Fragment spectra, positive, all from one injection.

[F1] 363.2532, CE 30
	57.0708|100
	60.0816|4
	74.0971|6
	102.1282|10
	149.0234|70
Small ions: 102.1282 C6H16N+, 74.0971 C4H12N+. RT = 1420 s

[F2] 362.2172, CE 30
	60.0816|19
	74.0972|43
	85.1019|10 (C6H13+)
	88.1127|16
	97.0653|17 (C6H9O+)
	99.0446|18 (C5H7O2+)
	101.0602|7 (C5H9O2+)
	102.1282|100
	111.0808|5 (C7H11O+)
	113.0601|8 (C6H9O2+)
Best ion formula, uncertain: C17H32NO7+. (p = 0.88). RT = 1423 s

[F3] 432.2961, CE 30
	60.0816|13
	74.0972|25
	85.1019|8 (C6H13+)
	88.1127|97
	102.1282|100
Best ion formula, uncertain: C22H42NO7+. (p = 0.50). RT = 1424 s

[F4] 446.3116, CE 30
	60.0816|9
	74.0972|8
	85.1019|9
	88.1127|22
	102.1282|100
Tentative formulas, best first: C23H44NO7+ (score 0.81, explains 76%). If right, neutral C23H43NO7, [M+H]+. If C23H44NO7+: fragment formulas: 102.1282 C6H16N+, 88.1127 C5H14N+, 85.1019 C6H13+, 74.0972 C4H12N+, 60.0816 C3H10N+. RT = 1427 s

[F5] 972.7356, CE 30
	250.2529|11 (C17H32N+)
	252.2685|7 (C17H34N+)
	262.2530|100 (C18H32N+)
	264.2686|59 (C18H34N+)
	280.2636|13 (C18H34NO+)
	282.2791|8 (C18H36NO+)
Tentatively the lipid Hex2Cer 42:2;O2 (C54H101NO13, [M+H]+). (p = 0.80). RT = 1433 s

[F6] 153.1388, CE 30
	83.0610|1 (C4H7N2+ (C5H10 lost))
	93.0705|2 (C7H9+ (C2H8N2 lost))
	111.0809|3
	124.0998|1
	153.1387|100 (C9H17N2+ (precursor))
Best ion formula, uncertain: C9H17N2+. (p = 0.88). RT = 1433 s

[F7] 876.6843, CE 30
	86.0971|7 (C5H12N+)
	184.0735|100 (C5H15NO4P+)
Probably PC O-44:6, C52H94NO7P, as [M+H]+. (p = 0.88). RT = 1433 s

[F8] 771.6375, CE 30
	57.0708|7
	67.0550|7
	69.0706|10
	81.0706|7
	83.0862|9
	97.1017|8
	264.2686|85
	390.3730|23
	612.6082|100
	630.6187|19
Losses from the precursor: C2H8NO4P to 630.6187. Small ions: 97.1017 C7H13+, 83.0862 C6H11+, 81.0706 C6H9+. RT = 1433 s

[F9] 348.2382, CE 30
	60.0816|100
	71.0862|5 (C5H11+)
	74.0972|42
	85.1019|7 (C6H13+)
	88.1127|80
	97.0654|8 (C6H9O+)
	101.0602|6 (C5H9O2+)
	102.1282|88
	113.0601|8 (C6H9O2+)
	169.0859|12 (C9H13O3+)
Best ion formula, uncertain: C17H34NO6+. (p = 0.85). RT = 1433 s

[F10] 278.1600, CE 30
	57.0344|11 (C3H5O+)
	57.0708|12 (C4H9+)
	69.0707|9 (C5H9+)
	97.0654|67 (C6H9O+)
	101.0602|16 (C5H9O2+)
	115.0757|100 (C6H11O2+)
	125.0599|28 (C7H9O2+)
	149.0233|14 (C8H5O3+)
	221.1173|12
	222.1208|37
C12H24NO6+; most likely C12H20O6 as [M+NH4]+. No structure assigned. (p = 0.80). RT = 1440 s

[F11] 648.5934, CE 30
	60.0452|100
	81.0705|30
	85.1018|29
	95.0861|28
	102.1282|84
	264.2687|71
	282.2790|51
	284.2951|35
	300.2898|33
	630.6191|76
Small ions: 102.1282 C6H16N+, 95.0861 C7H11+, 85.1018 C6H13+, 81.0705 C6H9+. RT = 1440 s

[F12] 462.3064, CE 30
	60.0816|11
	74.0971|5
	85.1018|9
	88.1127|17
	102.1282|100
Tentative formulas, best first: C23H44NO8+ (score 0.88, explains 82%). Small ions: 102.1282 C6H16N+, 88.1127 C5H14N+, 85.1018 C6H13+, 74.0971 C4H12N+. RT = 1443 s

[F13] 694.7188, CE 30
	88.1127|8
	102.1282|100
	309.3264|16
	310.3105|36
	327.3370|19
Tentative formulas, best first: C44H92N3O2+ (score 0.47, explains 91%). Small ions: 102.1282 C6H16N+, 88.1127 C5H14N+. RT = 1443 s

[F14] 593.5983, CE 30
	309.3265|22 (C20H41N2+)
	310.3104|100 (C20H40NO+)
	327.3370|17 (C20H43N2O+)
Likely CCCCCCCCCCCCCCCCCC(=O)NCCNC(=O)CCCCCCCCCCCCCCCCC or a close isomer (C38H76N2O2, [M+H]+). (p = 0.75). RT = 1443 s.
Structure candidates for C38H76N2O2 [M+H]+, most likely first: CCCCCCCCCCCCCCCCCC(=O)NCCNC(=O)CCCCCCCCCCCCCCCCC (0.75); other (0.25)

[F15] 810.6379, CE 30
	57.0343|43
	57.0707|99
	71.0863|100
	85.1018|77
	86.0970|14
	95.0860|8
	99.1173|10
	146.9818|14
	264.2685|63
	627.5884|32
Small ions: 99.1173 C7H15+, 95.0860 C7H11+, 86.0970 C5H12N+, 85.1018 C6H13+, 71.0863 C5H11+. RT = 1447 s

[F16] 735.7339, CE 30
	102.1282|54 (C6H16N+)
	184.0734|12
	238.2529|7 (C16H32N+)
	250.2530|45 (C17H32N+)
	252.2685|12 (C17H34N+)
	264.2686|100 (C18H34N+)
	268.2633|7 (C17H34NO+)
	282.2794|13 (C18H36NO+)
C47H95N2O3+; most likely C47H91NO3 as [M+NH4]+. No structure assigned. A better scan would help confirm this. (p = 0.72). RT = 1447 s

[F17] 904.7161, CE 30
	86.0971|7 (C5H12N+)
	184.0735|100 (C5H15NO4P+)
C54H99NO7P+; most likely C54H98NO7P as [M+H]+. No structure assigned. (p = 0.88). RT = 1447 s

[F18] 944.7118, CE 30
	86.0971|7 (C5H12N+)
	184.0735|100 (C5H15NO4P+)
C56H99NO8P+; most likely C56H98NO8P as [M+H]+. No structure assigned. Likely class: Glycerophospholipids. (p = 0.90). RT = 1450 s

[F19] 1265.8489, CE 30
	252.2686|10 (C17H34N+)
	264.2686|100 (C18H34N+)
	274.0921|6 (C11H16NO7+)
	282.2792|13 (C18H36NO+)
Tentatively GM3 d18:1/24:0, CCCCCCCCCCCCCC=CC(O)C(COC1OC(CO)C(OC2OC(CO)C(O)C(OC3(C(=O)O)CC(O)C(NC(C)=O)C(C(O)C(O)CO)O3)C2O)C(O)C1O)NC(=O)CCCCCCCCCCCCCCCCCCCCCCC or a related isomer (C65H120N2O21, [M+H]+). (p = 0.63). RT = 1453 s.
Structure candidates for C65H120N2O21 [M+H]+, most likely first: GM3 d18:1/24:0, CCCCCCCCCCCCCC=CC(O)C(COC1OC(CO)C(OC2OC(CO)C(O)C(OC3(C(=O)O)CC(O)C(NC(C)=O)C(C(O)C(O)CO)O3)C2O)C(O)C1O)NC(=O)CCCCCCCCCCCCCCCCCCCCCCC (0.63); other (0.37)

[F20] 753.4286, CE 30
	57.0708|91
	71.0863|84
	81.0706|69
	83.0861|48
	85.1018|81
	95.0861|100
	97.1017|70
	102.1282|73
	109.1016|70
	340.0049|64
Small ions: 109.1016 C8H13+, 102.1282 C6H16N+, 97.1017 C7H13+, 95.0861 C7H11+, 85.1018 C6H13+, 83.0861 C6H11+, 81.0706 C6H9+. RT = 1453 s

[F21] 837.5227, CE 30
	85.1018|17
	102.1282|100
Small ions: 102.1282 C6H16N+, 85.1018 C6H13+. RT = 1453 s

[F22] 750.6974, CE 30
	85.1018|16 (C6H13+)
	88.1127|5
	102.1282|100
Best ion formula, uncertain: C47H92NO5+. (p = 0.79). RT = 1453 s

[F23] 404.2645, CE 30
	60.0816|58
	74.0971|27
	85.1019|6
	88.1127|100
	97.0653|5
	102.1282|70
Small ions: 102.1282 C6H16N+, 88.1127 C5H14N+, 85.1019 C6H13+, 74.0971 C4H12N+. RT = 1453 s

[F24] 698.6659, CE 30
	85.1018|14 (C6H13+)
	102.1282|100
Best ion formula, uncertain: C43H88NO5+. (p = 0.61). RT = 1456 s

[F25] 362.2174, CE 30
	60.0816|38
	74.0972|56
	85.1019|9 (C6H13+)
	88.1127|19
	97.0654|22 (C6H9O+)
	99.0446|33 (C5H7O2+)
	101.0602|12 (C5H9O2+)
	102.1282|100
	111.0808|7 (C7H11O+)
	113.0601|18 (C6H9O2+)
Best ion formula, uncertain: C17H32NO7+. (p = 0.88). RT = 1459 s

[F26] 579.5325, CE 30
	57.0707|98 (C4H9+)
	67.0550|22 (C5H7+)
	69.0706|23 (C5H9+)
	71.0863|100 (C5H11+)
	81.0705|48 (C6H9+)
	83.0862|42 (C6H11+)
	85.1018|74 (C6H13+)
	95.0861|76 (C7H11+)
	97.1017|33 (C7H13+)
	109.1016|43 (C8H13+)
C37H71O4+; most likely C37H72O5 as [M+H-H2O]+. No structure assigned. (p = 0.86). RT = 1460 s

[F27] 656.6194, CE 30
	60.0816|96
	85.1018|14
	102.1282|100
Small ions: 102.1282 C6H16N+, 85.1018 C6H13+. RT = 1460 s

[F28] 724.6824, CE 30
	85.1018|15 (C6H13+)
	102.1282|100
Best ion formula, uncertain: C45H90NO5+. (p = 0.74). RT = 1463 s

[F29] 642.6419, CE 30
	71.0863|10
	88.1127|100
Tentative formulas, best first: C40H84NO4+ (score 0.30, explains 73%). Small ions: 88.1127 C5H14N+, 71.0863 C5H11+. RT = 1464 s

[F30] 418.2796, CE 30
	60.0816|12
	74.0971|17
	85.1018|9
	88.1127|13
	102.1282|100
Tentative formulas, best first: C21H40NO7+ (score 0.88, explains 84%). If C21H40NO7+: assigned ions: 102.1282 C6H16N+, 88.1127 C5H14N+, 85.1018 C6H13+, 74.0971 C4H12N+, 60.0816 C3H10N+. RT = 1466 s

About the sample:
Organism: Homo sapiens
MS platform: Thermo Q Exactive Orbitrap
Preparation in this study: Cells scraped, lipids extracted with methanol/MTBE/water, upper phase dried; reversed-phase C18 LC on Thermo Q Exactive Orbitrap with positive/negative polarity switching.
Strain: MiaPaCa-2
Material: pancreatic cancer cells
Extract: methanol/MTBE/water lipid extraction (upper MTBE phase)
Sample: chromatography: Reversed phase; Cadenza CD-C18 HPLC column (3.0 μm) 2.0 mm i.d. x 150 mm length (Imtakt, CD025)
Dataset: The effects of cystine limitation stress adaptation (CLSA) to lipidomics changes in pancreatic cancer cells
